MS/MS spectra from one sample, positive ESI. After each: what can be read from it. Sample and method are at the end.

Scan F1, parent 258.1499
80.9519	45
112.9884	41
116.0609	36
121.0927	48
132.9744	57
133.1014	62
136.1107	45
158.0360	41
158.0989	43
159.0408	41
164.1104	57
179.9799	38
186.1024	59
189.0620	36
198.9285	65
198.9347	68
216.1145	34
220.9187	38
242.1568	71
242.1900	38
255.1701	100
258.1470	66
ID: No annotation. Elutes at 4.2 min. CE 15.

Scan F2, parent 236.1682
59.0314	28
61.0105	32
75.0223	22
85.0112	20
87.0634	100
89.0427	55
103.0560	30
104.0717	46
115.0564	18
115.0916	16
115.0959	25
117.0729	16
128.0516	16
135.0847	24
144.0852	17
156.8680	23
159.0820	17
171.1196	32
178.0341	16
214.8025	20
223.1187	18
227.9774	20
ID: No confident match or formula. Elutes at 4.2 min. CE 15.

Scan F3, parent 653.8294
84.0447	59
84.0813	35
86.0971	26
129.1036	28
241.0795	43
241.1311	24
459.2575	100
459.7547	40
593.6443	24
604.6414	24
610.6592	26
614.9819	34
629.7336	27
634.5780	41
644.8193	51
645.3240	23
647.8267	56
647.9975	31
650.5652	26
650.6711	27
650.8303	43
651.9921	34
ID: Unassigned. The spectrum may be mixed. Elutes at 4.2 min. CE 15.

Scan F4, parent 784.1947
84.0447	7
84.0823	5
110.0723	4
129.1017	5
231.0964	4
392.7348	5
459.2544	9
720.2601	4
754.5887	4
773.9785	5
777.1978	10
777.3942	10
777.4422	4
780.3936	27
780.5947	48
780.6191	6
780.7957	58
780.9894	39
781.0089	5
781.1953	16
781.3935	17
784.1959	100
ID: Unknown. The spectrum may be mixed. Elutes at 4.3 min. CE 15.

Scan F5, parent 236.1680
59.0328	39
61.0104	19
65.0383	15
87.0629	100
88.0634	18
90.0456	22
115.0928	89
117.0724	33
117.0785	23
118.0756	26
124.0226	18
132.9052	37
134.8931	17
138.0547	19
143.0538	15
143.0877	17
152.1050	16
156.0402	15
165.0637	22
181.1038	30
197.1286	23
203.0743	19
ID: Not annotated. Elutes at 4.4 min. CE 15.

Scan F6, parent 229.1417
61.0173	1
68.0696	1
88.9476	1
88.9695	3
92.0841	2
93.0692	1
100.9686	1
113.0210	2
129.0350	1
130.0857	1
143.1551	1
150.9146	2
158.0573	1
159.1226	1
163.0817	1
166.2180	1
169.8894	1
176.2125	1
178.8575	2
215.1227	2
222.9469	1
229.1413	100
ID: Unassigned. Elutes at 4.5 min. CE 15.

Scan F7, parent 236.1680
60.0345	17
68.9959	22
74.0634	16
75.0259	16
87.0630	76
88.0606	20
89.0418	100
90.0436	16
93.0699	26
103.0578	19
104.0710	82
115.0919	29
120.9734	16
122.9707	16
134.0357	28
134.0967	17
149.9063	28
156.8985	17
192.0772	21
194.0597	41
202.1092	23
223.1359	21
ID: Not annotated. Elutes at 4.5 min. CE 15.

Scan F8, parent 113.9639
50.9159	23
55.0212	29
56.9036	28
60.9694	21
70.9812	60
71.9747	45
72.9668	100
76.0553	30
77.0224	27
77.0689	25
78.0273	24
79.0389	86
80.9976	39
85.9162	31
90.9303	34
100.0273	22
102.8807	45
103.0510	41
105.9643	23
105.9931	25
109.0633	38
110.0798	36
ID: Unassigned. Elutes at 4.6 min. CE 15.

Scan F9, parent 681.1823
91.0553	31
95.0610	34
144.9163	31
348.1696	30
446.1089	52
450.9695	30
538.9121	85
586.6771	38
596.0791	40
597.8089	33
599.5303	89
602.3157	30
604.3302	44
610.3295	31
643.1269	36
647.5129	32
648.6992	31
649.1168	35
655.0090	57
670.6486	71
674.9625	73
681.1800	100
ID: Likely multiply charged ion. Another ion of the same compound would help confirm this. The spectrum may be mixed. Elutes at 4.6 min. CE 15.

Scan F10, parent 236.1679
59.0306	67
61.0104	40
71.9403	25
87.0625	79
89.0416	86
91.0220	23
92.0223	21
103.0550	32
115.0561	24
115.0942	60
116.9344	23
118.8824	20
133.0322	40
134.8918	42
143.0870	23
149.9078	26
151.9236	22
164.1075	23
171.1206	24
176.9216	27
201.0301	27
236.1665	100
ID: Not annotated. Elutes at 4.6 min. CE 15.

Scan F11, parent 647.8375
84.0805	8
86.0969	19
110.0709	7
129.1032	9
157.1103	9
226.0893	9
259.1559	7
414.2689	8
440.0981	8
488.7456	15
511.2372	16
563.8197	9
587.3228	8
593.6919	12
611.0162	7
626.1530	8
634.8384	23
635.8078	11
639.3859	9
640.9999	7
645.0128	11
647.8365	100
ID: No confident match or formula. The spectrum may be mixed. Elutes at 4.8 min. CE 15.

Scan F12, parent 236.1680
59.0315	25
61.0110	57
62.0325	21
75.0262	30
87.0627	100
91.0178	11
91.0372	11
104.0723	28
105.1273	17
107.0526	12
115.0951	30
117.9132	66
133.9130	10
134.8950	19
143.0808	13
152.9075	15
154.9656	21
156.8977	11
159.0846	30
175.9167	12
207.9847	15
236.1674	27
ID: Unassigned. Elutes at 4.9 min. CE 15.

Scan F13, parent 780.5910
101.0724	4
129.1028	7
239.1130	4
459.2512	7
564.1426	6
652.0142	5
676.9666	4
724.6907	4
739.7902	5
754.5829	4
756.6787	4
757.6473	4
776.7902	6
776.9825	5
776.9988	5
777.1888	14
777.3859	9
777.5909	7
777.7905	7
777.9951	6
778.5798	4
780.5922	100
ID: No annotation. The spectrum may be mixed. Elutes at 4.9 min. CE 15.

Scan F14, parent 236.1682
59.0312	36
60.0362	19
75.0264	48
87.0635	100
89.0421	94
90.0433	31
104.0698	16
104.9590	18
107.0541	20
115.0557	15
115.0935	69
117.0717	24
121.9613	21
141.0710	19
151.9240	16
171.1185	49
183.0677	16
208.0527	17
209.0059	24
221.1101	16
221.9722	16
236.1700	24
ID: No confident match or formula. Elutes at 5.1 min. CE 15.

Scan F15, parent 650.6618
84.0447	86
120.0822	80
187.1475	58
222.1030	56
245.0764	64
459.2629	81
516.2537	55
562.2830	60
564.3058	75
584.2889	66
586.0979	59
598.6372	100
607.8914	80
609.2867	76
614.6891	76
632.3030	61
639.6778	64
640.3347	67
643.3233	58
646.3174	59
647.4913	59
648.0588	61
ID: Likely multiply charged ion. Another ion of the same compound would help confirm this. The spectrum may be mixed. Elutes at 5.1 min. CE 15.

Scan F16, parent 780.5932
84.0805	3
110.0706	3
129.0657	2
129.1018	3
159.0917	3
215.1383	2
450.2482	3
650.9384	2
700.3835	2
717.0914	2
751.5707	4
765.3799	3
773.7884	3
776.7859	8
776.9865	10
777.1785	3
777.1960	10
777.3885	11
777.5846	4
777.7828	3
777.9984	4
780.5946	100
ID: Unknown. The spectrum may be mixed. Elutes at 5.3 min. CE 15.

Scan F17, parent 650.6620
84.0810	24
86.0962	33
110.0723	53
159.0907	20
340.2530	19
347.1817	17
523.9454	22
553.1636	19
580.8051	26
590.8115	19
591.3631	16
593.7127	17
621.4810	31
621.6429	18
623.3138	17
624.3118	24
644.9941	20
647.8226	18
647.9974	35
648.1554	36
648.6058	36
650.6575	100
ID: Not annotated. The spectrum may be mixed. Elutes at 5.4 min. CE 15.

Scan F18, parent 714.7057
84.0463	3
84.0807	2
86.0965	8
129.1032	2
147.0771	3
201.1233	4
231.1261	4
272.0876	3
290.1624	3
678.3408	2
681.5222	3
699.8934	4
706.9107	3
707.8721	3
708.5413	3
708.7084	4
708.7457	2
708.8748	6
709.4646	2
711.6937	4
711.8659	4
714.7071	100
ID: Not annotated. The spectrum may be mixed. Elutes at 5.5 min. CE 15.

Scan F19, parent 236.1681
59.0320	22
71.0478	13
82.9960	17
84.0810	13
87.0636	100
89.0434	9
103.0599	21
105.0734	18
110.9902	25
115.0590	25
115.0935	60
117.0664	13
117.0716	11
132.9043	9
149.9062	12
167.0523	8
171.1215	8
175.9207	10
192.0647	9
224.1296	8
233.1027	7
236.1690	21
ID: Unassigned. Elutes at 5.5 min. CE 15.

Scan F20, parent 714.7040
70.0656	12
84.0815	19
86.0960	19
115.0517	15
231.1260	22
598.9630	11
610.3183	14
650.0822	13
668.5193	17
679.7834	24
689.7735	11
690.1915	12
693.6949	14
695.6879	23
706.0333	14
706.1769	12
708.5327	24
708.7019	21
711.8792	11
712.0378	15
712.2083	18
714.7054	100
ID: Likely multiply charged ion. Another ion of the same compound would help confirm this. The spectrum may be mixed. Elutes at 5.6 min. CE 15.

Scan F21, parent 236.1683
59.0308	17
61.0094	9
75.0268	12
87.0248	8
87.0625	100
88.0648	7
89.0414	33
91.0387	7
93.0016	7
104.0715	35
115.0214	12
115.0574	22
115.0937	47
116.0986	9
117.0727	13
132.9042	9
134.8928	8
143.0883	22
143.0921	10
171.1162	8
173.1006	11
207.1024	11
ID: Unknown. Elutes at 5.8 min. CE 15.

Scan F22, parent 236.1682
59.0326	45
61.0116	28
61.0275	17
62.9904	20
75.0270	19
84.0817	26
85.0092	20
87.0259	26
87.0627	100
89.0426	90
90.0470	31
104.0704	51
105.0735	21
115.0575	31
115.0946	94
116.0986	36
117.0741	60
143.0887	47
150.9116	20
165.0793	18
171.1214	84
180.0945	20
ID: Unknown. Elutes at 5.8 min. CE 15.

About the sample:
MS platform: Waters SYNAPT G2-S
